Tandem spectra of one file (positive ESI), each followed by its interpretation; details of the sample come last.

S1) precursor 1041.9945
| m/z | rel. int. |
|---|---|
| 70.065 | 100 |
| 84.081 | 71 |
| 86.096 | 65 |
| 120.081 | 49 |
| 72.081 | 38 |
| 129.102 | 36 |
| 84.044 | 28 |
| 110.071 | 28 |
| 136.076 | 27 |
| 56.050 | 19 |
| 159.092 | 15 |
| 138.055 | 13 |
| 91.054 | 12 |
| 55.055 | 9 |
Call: Low-mass fragments fit 159.092 C10H11N2+, 138.055 C7H8NO2+, 110.071 C5H8N3+, 91.054 C7H7+, 86.096 C5H12N+, 84.081 C5H10N+, 84.044 C4H6NO+, 72.081 C4H10N+, 70.065 C4H8N+, 56.050 C3H6N+, 55.055 C4H7+. Often a marker: 110.071 (histidine immonium), 86.096 (leucine or isoleucine immonium), 84.081 (lysine or pipecolate immonium); isomers are possible. RT 320 s.

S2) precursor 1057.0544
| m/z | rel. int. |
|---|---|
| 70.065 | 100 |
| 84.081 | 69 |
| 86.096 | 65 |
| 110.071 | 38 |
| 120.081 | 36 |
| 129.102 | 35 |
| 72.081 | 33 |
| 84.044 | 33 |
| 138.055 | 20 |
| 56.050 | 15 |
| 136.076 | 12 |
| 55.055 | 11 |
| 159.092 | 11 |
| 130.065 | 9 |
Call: Low-mass fragments fit 138.055 C7H8NO2+, 130.065 C9H8N+, 110.071 C5H8N3+, 86.096 C5H12N+, 84.081 C5H10N+, 84.044 C4H6NO+, 72.081 C4H10N+, 70.065 C4H8N+, 56.050 C3H6N+, 55.055 C4H7+. Often a marker: 110.071 (histidine immonium), 86.096 (leucine or isoleucine immonium), 84.081 (lysine or pipecolate immonium); isomers are possible. RT 319 s.

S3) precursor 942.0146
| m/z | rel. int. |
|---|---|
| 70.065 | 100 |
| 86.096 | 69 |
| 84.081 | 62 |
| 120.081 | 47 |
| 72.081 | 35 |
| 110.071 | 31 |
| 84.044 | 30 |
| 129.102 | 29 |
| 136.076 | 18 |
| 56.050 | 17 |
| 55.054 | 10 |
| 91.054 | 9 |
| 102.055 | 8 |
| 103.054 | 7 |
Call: Low-mass fragments fit 110.071 C5H8N3+, 103.054 C8H7+, 102.055 C4H8NO2+, 91.054 C7H7+, 86.096 C5H12N+, 84.081 C5H10N+, 84.044 C4H6NO+, 72.081 C4H10N+, 70.065 C4H8N+, 56.050 C3H6N+, 55.054 C4H7+. Often a marker: 110.071 (histidine immonium), 86.096 (leucine or isoleucine immonium), 84.081 (lysine or pipecolate immonium); isomers are possible. RT 320 s.

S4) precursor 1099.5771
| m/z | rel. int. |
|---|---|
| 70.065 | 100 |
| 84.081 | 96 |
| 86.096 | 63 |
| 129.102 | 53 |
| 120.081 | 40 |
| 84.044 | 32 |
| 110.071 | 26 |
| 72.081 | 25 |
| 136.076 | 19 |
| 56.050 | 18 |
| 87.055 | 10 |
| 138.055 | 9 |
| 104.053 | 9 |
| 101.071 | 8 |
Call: Ion formula probably C53H92N2NaO16S2+. Another ion of the same compound would help confirm this. Estimated probability 0.89. RT 320 s.
Assigned peaks: m/z 138.055 C7H8NO2+ | m/z 104.053 C4H10NS+ | m/z 101.071 C4H9N2O+ | m/z 87.055 C3H7N2O+ | m/z 86.096 C5H12N+ | m/z 84.081 C5H10N+ | m/z 84.044 C4H6NO+ | m/z 72.081 C4H10N+ | m/z 70.065 C4H8N+ | m/z 56.050 C3H6N+

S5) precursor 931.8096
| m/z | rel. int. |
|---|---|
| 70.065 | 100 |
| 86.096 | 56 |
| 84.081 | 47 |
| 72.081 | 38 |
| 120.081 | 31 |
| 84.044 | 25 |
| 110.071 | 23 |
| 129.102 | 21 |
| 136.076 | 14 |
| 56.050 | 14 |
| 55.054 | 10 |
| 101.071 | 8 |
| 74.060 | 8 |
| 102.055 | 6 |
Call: Low-mass fragments fit 110.071 C5H8N3+, 102.055 C4H8NO2+, 101.071 C4H9N2O+, 86.096 C5H12N+, 84.081 C5H10N+, 84.044 C4H6NO+, 74.060 C3H8NO+, 72.081 C4H10N+, 70.065 C4H8N+, 56.050 C3H6N+, 55.054 C4H7+. Often a marker: 110.071 (histidine immonium), 86.096 (leucine or isoleucine immonium), 84.081 (lysine or pipecolate immonium); isomers are possible. RT 320 s.

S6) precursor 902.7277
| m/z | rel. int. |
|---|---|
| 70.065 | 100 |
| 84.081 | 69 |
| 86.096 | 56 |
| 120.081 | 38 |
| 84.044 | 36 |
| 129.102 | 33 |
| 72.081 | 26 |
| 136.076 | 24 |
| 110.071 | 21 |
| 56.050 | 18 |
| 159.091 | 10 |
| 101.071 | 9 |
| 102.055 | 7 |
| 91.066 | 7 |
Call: Low-mass fragments fit 159.091 C10H11N2+, 110.071 C5H8N3+, 102.055 C4H8NO2+, 101.071 C4H9N2O+, 86.096 C5H12N+, 84.081 C5H10N+, 84.044 C4H6NO+, 72.081 C4H10N+, 70.065 C4H8N+, 56.050 C3H6N+. Often a marker: 110.071 (histidine immonium), 86.096 (leucine or isoleucine immonium), 84.081 (lysine or pipecolate immonium); isomers are possible. RT 320 s.

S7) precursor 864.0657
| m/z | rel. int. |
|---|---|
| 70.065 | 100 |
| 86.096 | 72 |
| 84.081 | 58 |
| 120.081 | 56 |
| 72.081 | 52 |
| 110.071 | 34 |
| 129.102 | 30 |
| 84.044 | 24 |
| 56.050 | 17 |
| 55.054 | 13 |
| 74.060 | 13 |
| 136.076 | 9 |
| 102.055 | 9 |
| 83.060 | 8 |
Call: Low-mass fragments fit 110.071 C5H8N3+, 102.055 C4H8NO2+, 86.096 C5H12N+, 84.081 C5H10N+, 84.044 C4H6NO+, 83.060 C4H7N2+, 74.060 C3H8NO+, 72.081 C4H10N+, 70.065 C4H8N+, 56.050 C3H6N+, 55.054 C4H7+. Often a marker: 110.071 (histidine immonium), 86.096 (leucine or isoleucine immonium), 84.081 (lysine or pipecolate immonium); isomers are possible. RT 319 s.

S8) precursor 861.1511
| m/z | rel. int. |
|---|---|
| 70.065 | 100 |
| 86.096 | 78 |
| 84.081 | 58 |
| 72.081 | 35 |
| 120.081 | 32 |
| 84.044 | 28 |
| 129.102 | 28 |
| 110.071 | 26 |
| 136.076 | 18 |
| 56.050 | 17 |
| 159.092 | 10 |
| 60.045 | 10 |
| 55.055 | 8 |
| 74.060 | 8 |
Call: Low-mass fragments fit 110.071 C5H8N3+, 86.096 C5H12N+, 84.081 C5H10N+, 84.044 C4H6NO+, 74.060 C3H8NO+, 72.081 C4H10N+, 70.065 C4H8N+, 60.045 C2H6NO+, 56.050 C3H6N+, 55.055 C4H7+. Often a marker: 110.071 (histidine immonium), 86.096 (leucine or isoleucine immonium), 84.081 (lysine or pipecolate immonium); isomers are possible. RT 320 s.

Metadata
Organism: Mus musculus
Mass spectrometer: Q Exactive
Run details: extract: 70% methanol; material: liver
Project: BAAT knockout mouse metabolome
Tags: Mouse, bile acid, BAAT
